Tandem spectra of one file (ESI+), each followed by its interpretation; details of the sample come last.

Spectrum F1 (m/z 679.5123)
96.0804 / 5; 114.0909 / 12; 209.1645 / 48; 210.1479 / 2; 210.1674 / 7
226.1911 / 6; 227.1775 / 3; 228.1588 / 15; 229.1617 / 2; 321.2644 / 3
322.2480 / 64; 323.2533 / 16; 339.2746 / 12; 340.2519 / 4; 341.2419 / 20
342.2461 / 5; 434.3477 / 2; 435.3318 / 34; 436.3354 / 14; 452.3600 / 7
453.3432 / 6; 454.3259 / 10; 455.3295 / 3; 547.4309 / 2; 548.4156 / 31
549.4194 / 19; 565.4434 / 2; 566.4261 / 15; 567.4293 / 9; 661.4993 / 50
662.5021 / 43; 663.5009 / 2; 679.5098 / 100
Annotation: Ion formula probably C36H67N6O6+. Retention time: 4.6 min.
Assigned peaks: 96.0804 C6H10N+; 114.0909 C6H12NO+; 209.1645 C12H21N2O+; 226.1911 C12H24N3O+; 228.1588 C12H22NO3+; 321.2644 C18H33N4O+; 322.2480 C18H32N3O2+; 339.2746 C18H35N4O2+; 341.2419 C18H33N2O4+; 435.3318 C24H43N4O3+; 452.3600 C26H48N2O4+•; 453.3432 C24H45N4O4+; 454.3259 C24H44N3O5+; 548.4156 C30H54N5O4+; 566.4261 C30H56N5O5+; 661.4993 C36H65N6O5+ (H2O lost); 679.5098 precursor

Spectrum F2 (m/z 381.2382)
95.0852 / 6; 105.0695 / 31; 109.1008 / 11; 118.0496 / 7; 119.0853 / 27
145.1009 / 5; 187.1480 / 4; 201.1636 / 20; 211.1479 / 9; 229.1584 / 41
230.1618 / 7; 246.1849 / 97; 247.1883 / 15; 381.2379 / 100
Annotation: Tentative formulas, best first: C20H33N2O5+ (score 0.49, explains 87%). Low-mass fragments fit 145.1009 C11H13+, 119.0853 C9H11+, 118.0496 C4H8NO3+, 109.1008 C8H13+, 105.0695 C8H9+, 95.0852 C7H11+. Retention time: 4.7 min.

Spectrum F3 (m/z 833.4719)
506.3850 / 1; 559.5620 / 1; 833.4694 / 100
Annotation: Ion formula probably C36H74NaO19+. Another ion of the same compound would help confirm this. Retention time: 4.7 min.

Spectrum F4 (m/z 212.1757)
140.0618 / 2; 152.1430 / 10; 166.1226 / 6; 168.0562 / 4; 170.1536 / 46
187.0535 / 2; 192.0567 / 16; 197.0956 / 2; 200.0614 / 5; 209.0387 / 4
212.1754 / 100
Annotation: Ion formula probably C11H22N3O+. Retention time: 4.7 min.
Assigned peaks: 152.1430 C10H18N+ (CH4N2O lost); 166.1226 C10H16NO+ (CH6N2 lost); 170.1536 C10H20NO+ (CH2N2 lost); 212.1754 precursor

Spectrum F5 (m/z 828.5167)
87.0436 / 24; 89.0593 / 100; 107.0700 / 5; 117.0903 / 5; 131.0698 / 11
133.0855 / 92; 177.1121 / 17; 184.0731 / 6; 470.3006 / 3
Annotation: Tentatively OCCOCCOCCOCCOCCOCCOCCOCCOCCOCCOCCOCCOCCOCCOCCOCCOCCOCCO (C36H74O19, [M+NH4]+). Class: Organooxygen compounds. Retention time: 4.8 min.
Assigned peaks: 87.0436 C4H7O2+; 89.0593 C4H9O2+; 107.0700 C4H11O3+; 117.0903 C6H13O2+; 131.0698 C6H11O3+; 133.0855 C6H13O3+; 177.1121 C8H17O4+
Candidates for C36H74O19 [M+NH4]+, with the chance of each: OCCOCCOCCOCCOCCOCCOCCOCCOCCOCCOCCOCCOCCOCCOCCOCCOCCOCCO (69%); something else (31%)

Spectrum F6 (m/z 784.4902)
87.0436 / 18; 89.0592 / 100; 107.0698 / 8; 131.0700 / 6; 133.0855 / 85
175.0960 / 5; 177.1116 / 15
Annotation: Likely HO-PEG17-OH, OCCOCCOCCOCCOCCOCCOCCOCCOCCOCCOCCOCCOCCOCCOCCOCCOCCO (C34H70O18, [M+NH4]+). Class: Organooxygen compounds. Retention time: 4.7 min.
Assigned peaks: 87.0436 C4H7O2+; 89.0592 C4H9O2+ (*CCOCCO); 107.0698 C4H11O3+ (*OCCOCCO); 131.0700 C6H11O3+; 133.0855 C6H13O3+ (*CCOCCOCCO); 175.0960 C8H15O4+; 177.1116 C8H17O4+ (*CCOCCOCCOCCO)
Candidates for C34H70O18 [M+NH4]+, with the chance of each: HO-PEG17-OH, OCCOCCOCCOCCOCCOCCOCCOCCOCCOCCOCCOCCOCCOCCOCCOCCOCCO (87%); something else (13%)

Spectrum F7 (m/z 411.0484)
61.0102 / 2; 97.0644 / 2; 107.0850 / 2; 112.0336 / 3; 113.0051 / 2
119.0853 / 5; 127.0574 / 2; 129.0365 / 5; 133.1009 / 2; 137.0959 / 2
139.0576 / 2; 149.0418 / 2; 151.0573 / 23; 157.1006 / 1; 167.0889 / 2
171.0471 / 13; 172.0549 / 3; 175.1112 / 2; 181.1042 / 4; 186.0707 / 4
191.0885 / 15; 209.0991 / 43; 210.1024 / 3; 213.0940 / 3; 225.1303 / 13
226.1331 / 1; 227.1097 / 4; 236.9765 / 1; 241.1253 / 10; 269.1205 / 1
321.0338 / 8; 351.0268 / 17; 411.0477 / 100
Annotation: Tentative formulas, best first: C16H20BrN4O2S+ (score 0.61, explains 87%); C18H20O5PS2+ (score 0.34, explains 84%). Top candidate: [M+H]+ of C16H19BrN4O2S. If C16H20BrN4O2S+: fragments: 351.0268 C14H16BrN4S+, 321.0338 C13H14BrN4O+, 227.1097 C12H19O2S+, 213.0940 C11H17O2S+, 209.0991 C12H17OS+, 191.0885 C12H15S+, 181.1042 C11H17S+, 175.1112 C12H15O+, 171.0471 C8H11O2S+, 167.0889 C10H15S+, 151.0573 C9H11S+, 149.0418 C9H9S+, 137.0959 C9H13O+, 133.1009 C10H13+, 129.0365 C6H9OS+, 127.0574 C7H11S+, 119.0853 C9H11+, 113.0051 C5H5OS+, 61.0102 C2H5S+. Losses from the precursor: C2H4O2 to 351.0268. Retention time: 4.7 min.

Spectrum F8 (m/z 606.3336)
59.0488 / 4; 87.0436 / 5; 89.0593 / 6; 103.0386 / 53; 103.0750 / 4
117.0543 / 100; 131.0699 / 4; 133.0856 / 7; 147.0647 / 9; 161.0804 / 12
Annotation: Likely COC(=O)COCCOCCOCCOCCOCCOCCOCCOCCOCCOCCOCC(=O)O (C25H48O15, [M+NH4]+). Class: Carboxylic acids and derivatives. Retention time: 4.7 min.
Assigned peaks: 87.0436 C4H7O2+; 89.0593 C4H9O2+; 103.0386 C4H7O3+; 117.0543 C5H9O3+ (*CCOCC(=O)OC); 133.0856 C6H13O3+; 147.0647 C6H11O4+; 161.0804 C7H13O4+ (*CCOCCOCC(=O)OC)
Candidates for C25H48O15 [M+NH4]+, with the chance of each: COC(=O)COCCOCCOCCOCCOCCOCCOCCOCCOCCOCCOCC(=O)O (71%); something else (29%)

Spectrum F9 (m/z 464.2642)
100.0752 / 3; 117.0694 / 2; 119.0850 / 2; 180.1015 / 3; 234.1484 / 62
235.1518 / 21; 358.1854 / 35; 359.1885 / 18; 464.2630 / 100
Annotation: Ion formula probably C25H38NO7+. Retention time: 4.6 min.
Assigned peaks: 100.0752 C5H10NO+; 180.1015 C10H14NO2+; 234.1484 C14H20NO2+; 358.1854 C17H28NO7+; 464.2630 precursor

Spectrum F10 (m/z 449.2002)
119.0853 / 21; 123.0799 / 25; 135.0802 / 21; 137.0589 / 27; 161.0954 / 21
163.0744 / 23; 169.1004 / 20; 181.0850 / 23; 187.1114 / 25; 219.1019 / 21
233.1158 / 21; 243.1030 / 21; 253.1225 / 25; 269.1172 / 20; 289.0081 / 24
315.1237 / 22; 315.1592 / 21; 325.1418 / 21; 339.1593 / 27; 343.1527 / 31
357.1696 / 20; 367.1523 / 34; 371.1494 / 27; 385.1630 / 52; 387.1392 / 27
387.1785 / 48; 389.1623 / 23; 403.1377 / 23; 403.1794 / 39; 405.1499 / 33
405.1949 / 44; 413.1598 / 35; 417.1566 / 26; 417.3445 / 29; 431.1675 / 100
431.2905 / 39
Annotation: Ion formula probably C18H34NaO11+. Another ion of the same compound would help confirm this. Retention time: 4.8 min.

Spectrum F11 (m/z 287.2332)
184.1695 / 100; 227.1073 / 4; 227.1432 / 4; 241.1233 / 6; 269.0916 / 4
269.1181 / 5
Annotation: Ion formula probably C15H31N2O3+. A better scan would help confirm this. Retention time: 4.8 min.
Assigned peaks: 184.1695 C11H22NO+

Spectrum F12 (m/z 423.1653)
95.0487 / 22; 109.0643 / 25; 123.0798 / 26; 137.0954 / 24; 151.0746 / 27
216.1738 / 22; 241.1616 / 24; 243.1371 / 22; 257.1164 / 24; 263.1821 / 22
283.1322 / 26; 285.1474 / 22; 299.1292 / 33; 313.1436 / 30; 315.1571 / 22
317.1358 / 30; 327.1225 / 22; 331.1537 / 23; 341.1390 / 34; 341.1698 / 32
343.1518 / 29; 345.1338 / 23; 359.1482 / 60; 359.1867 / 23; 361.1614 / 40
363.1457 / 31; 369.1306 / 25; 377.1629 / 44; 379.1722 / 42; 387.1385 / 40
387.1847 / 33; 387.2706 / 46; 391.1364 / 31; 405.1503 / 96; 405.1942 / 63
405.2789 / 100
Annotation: Losses from the precursor: CH2O2 + H2O to 359.1482. Low-mass fragments fit 137.0954 C9H13O+, 123.0798 C8H11O+, 109.0643 C7H9O+, 95.0487 C6H7O+. Retention time: 4.8 min.

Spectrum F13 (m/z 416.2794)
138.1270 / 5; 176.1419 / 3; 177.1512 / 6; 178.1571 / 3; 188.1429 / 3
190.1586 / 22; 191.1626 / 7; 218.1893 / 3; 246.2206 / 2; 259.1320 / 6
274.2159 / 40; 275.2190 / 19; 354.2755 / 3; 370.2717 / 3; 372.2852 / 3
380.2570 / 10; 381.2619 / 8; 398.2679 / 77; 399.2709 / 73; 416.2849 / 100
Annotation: Losses from the precursor: H2O to 398.2679, 2 H2O to 380.2570. Low-mass fragments fit 138.1270 C9H16N+. Retention time: 4.7 min.

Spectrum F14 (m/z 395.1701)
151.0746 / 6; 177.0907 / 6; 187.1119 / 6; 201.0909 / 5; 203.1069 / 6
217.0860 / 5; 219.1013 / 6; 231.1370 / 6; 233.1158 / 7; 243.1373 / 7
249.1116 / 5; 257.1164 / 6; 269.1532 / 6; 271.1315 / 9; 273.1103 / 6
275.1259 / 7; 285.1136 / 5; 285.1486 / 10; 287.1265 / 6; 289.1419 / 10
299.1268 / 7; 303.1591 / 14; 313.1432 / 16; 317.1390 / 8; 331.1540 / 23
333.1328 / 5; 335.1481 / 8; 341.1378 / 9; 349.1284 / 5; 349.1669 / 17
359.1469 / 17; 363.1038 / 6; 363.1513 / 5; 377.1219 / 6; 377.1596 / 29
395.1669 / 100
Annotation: Ion C20H27O8+, likely [M+H]+ of C20H26O8; structure open. Retention time: 4.8 min.
Assigned peaks: 151.0746 C9H11O2+; 177.0907 C11H13O2+; 187.1119 C13H15O+; 201.0909 C13H13O2+; 203.1069 C13H15O2+; 217.0860 C13H13O3+; 219.1013 C13H15O3+; 231.1370 C15H19O2+; 233.1158 C14H17O3+; 243.1373 C16H19O2+; 249.1116 C14H17O4+; 257.1164 C16H17O3+; 269.1532 C18H21O2+; 271.1315 C17H19O3+; 285.1486 C18H21O3+; 287.1265 C17H19O4+; 289.1419 C17H21O4+; 299.1268 C18H19O4+ (C2H8O4 lost); 303.1591 C18H23O4+ (C2H4O4 lost); 313.1432 C19H21O4+ (CH6O4 lost); 331.1540 C19H23O5+ (CH2O2 + H2O lost); 333.1328 C18H21O6+ (C2H6O2 lost); 335.1481 C18H23O6+ (C2H4O2 lost); 341.1378 C20H21O5+ (3 H2O lost); 359.1469 C20H23O6+ (2 H2O lost); 395.1669 precursor

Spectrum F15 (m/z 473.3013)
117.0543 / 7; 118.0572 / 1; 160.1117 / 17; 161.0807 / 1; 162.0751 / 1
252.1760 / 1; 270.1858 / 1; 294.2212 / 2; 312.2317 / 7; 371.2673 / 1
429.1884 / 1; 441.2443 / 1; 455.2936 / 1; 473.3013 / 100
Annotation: Ion C27H41N2O5+, likely [M+H]+ of C27H40N2O5; structure open. Retention time: 4.7 min.
Assigned peaks: 117.0543 C5H9O3+; 160.1117 C11H14N+; 161.0807 C7H13O4+; 294.2212 C21H28N+; 312.2317 C21H30NO+; 371.2673 C23H35N2O2+; 473.3013 precursor
Candidates for C27H40N2O5 [M+H]+, with the chance of each: CC(=O)C1CCC2C3CCC4=CC(=NOCC(=O)NCCCC(=O)O)CCC4(C)C3CCC12C (in silico) (10%); COC(=O)C(C)NC(=O)CON=C1C=C2CCC3C(CCC4(C)C(C(C)=O)CCC34)C2(C)CC1 (in silico) (5%); CC(=O)C1CCC2C3CCC4=CC(=NOC(=O)C(NC(=O)O)C(C)C)CCC4(C)C3CCC12C (4%); something else (81%)

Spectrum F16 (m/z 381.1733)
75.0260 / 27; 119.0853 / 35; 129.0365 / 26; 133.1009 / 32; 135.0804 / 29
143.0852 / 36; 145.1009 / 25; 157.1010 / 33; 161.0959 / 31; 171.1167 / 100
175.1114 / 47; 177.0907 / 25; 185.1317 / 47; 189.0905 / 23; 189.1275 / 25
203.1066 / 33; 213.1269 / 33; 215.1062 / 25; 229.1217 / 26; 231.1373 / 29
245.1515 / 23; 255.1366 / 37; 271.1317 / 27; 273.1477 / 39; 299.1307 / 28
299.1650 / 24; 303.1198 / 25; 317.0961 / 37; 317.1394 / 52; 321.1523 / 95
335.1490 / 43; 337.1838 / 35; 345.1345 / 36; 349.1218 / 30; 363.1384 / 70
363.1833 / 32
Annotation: Losses from the precursor: C2H4O2 to 321.1523. Low-mass fragments fit 171.1167 C13H15+, 157.1010 C12H13+, 145.1009 C11H13+, 143.0852 C11H11+, 135.0804 C9H11O+, 133.1009 C10H13+, 119.0853 C9H11+. Retention time: 4.9 min.

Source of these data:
Source given for the study: environmental samples
Mass spectrometer: LTQ Orbitrap Elite
Study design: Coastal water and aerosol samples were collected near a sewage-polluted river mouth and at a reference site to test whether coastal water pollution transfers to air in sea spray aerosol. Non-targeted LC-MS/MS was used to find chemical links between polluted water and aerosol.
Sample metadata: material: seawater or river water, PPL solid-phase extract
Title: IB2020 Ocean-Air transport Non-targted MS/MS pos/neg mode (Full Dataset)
